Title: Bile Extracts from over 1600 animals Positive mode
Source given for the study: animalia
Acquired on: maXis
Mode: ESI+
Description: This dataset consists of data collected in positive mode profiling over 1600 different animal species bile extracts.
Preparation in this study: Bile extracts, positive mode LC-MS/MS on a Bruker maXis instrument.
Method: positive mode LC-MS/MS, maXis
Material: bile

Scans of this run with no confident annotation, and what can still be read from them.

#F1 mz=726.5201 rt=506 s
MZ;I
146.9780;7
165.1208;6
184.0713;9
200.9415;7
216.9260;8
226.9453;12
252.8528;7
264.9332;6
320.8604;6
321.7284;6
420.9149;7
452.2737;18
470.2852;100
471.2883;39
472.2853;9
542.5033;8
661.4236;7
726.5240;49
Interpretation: Ion formula probably C42H73NNaO7+. Another ion of the same compound would help confirm this.

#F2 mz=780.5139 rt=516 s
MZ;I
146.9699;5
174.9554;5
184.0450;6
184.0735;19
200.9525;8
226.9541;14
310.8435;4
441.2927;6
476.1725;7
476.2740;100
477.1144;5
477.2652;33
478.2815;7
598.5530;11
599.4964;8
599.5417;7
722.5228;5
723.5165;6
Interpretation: Fragments: 599.5417 C40H71O3+, 598.5530 C40H72NO2+, 476.2740 C23H43NO7P+. A weak lead: PS 37:4, C43H76NO10P, [M+H-H2O]+.

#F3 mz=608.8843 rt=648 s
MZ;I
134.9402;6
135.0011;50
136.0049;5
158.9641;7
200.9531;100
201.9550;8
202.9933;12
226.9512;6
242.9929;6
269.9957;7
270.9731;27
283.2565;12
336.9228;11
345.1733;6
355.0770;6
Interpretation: Likely inorganic or metal-containing ion.
